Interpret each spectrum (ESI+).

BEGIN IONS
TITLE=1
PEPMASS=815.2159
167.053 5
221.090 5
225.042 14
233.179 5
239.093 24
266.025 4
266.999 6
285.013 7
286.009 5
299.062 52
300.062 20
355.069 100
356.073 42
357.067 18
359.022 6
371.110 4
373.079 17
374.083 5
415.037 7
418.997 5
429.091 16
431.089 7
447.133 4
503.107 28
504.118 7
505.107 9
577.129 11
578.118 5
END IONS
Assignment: Likely siloxane background ion. Confidence 0.95. RT = 9.5 min

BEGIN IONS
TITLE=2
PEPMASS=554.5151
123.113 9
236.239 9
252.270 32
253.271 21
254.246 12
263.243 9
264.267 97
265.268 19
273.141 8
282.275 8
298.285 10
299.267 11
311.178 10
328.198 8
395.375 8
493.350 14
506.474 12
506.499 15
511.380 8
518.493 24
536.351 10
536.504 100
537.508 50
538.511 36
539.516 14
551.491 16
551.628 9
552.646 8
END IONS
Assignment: Likely formula C34H67NO4 ([M+H]+, ion C34H68NO4+). Likely class: Sphingolipids. Confidence 0.96. RT = 9.5 min.
Annotated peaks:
- 236.239: C16H30N+
- 254.246: C16H32NO+
- 264.267: C18H34N+
- 518.493: C34H64NO2+ (loss of 2 H2O)
- 536.504: C34H66NO3+ (loss of H2O)

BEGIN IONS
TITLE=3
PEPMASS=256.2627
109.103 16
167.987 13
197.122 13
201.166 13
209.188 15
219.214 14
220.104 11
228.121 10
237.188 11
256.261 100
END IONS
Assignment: Ion formula probably C16H34NO+. Much of the strong signal is not assigned to this ion. RT = 9.5 min

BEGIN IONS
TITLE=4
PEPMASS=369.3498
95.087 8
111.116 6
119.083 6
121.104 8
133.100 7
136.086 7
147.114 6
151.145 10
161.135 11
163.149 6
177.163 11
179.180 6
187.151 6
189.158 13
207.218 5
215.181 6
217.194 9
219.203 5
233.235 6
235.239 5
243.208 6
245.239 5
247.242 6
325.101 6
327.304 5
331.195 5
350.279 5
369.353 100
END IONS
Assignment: The ion is C27H45+. A better scan would help confirm this. RT = 9.6 min

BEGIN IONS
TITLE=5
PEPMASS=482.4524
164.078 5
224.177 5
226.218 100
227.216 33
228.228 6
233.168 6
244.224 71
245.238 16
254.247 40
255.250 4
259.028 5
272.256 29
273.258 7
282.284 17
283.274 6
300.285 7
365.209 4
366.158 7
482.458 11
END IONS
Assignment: Likely formula C30H59NO3 ([M+H]+, ion C30H60NO3+). Likely class: Fatty Acyls. A better scan would help confirm this. Confidence 0.85. RT = 9.7 min.
Annotated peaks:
- 226.218: C14H28NO+
- 254.247: C16H32NO+
- 272.256: C16H34NO2+
- 482.458: precursor

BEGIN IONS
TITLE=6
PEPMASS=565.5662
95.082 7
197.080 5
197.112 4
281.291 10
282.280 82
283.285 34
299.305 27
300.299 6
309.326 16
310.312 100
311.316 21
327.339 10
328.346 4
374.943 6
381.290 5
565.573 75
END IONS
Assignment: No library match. Tentative formulas, best first: C36H73N2O2+ (64% of fragment height). RT = 9.7 min

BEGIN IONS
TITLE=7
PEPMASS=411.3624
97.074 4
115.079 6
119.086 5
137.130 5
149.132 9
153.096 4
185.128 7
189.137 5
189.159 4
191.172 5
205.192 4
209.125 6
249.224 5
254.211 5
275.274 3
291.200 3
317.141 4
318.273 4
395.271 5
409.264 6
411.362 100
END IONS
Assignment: Ion formula probably C29H47O+. A better scan would help confirm this. RT = 9.7 min

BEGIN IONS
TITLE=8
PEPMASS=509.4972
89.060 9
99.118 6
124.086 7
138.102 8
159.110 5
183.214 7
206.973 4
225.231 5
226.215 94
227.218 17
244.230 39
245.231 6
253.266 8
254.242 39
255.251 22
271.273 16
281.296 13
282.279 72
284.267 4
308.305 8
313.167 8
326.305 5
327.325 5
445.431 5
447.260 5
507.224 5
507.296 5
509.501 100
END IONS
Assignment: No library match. Formula: undetermined. Low-mass fragments fit 99.118 C7H15+, 89.060 C4H9O2+. RT = 9.7 min

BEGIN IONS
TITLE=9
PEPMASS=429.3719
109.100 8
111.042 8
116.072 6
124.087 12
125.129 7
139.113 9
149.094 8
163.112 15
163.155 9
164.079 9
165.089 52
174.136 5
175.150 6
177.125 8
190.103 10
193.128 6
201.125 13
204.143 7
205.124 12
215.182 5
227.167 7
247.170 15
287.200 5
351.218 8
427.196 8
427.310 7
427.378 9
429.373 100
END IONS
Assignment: The ion is C29H49O2+. RT = 9.7 min

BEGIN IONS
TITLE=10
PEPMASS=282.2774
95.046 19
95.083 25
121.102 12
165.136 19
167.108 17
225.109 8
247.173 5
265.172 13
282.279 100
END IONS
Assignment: Ion formula probably C18H36NO+. A better scan would help confirm this. RT = 9.7 min

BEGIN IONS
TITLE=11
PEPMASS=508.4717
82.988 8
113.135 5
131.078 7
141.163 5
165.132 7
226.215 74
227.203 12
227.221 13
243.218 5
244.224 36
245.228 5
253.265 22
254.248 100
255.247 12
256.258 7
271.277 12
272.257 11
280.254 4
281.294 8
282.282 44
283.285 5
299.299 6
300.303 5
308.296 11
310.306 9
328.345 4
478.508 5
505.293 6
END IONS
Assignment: Ion formula probably C32H62NO3+. A better scan would help confirm this. Confidence 0.82. RT = 9.8 min.
Annotated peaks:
- 141.163: C10H21+
- 226.215: C14H28NO+
- 254.248: C16H32NO+
- 272.257: C16H34NO2+
- 308.296: C20H38NO+

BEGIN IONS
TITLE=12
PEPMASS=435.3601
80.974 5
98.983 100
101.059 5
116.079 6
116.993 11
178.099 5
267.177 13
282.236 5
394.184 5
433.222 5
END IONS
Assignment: Likely formula C24H51O4P ([M+H]+, ion C24H52O4P+). Likely class: Organic phosphoric acids and derivatives. A better scan would help confirm this. Confidence 0.89. RT = 9.8 min.
Structure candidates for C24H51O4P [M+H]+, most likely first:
- Tris(2-ethylhexyl)phosphate, CCCCC(CC)COP(=O)(OCC(CC)CCCC)OCC(CC)CCCC, p=43%
- didodecyl hydrogen phosphate, CCCCCCCCCCCCOP(=O)(O)OCCCCCCCCCCCC, p=4%
- trioctyl phosphate, CCCCCCCCOP(=O)(OCCCCCCCC)OCCCCCCCC, p=3%
- something else, p=50%
Annotated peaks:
- 80.974: H2O3P+
- 98.983: H4O4P+

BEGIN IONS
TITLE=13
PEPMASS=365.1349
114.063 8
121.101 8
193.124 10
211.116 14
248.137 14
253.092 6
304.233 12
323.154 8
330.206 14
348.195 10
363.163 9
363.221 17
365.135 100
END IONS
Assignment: Ion formula probably C20H22NaO5+. Another ion of the same compound would help confirm this. RT = 9.8 min

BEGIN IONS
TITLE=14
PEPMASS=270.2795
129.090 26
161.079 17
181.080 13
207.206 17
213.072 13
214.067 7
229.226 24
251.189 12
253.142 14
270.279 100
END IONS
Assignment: The ion is C17H36NO+. A better scan would help confirm this. Much of the strong signal is not assigned to this ion. RT = 9.9 min

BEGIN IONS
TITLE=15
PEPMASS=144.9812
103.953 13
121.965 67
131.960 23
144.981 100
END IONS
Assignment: Likely inorganic or metal-containing ion. Confidence 0.80. RT = 9.9 min

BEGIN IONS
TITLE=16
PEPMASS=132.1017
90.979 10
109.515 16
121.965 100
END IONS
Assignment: The ion is C6H14NO2+. A better scan would help confirm this. Much of the strong signal is not assigned to this ion. RT = 9.9 min

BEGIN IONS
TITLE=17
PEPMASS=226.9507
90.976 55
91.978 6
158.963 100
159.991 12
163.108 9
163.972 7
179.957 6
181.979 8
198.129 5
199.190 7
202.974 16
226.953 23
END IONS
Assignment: Likely inorganic or metal-containing ion. Confidence 0.80. RT = 9.9 min

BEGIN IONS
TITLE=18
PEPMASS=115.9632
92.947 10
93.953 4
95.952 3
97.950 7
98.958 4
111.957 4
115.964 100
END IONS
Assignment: Likely inorganic or metal-containing ion. Confidence 0.80. RT = 10.0 min

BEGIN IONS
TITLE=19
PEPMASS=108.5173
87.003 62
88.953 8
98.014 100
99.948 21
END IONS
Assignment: Likely inorganic or metal-containing ion. A better scan would help confirm this. Confidence 0.78. RT = 10.0 min

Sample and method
Source: Homo sapiens
Mass spectrometer: maXis
Preparation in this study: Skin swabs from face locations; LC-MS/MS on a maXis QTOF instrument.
Run details: time: day 1, 0 hours after first use; treatment: Colgate facial cleanser; material: facial skin swab
Title: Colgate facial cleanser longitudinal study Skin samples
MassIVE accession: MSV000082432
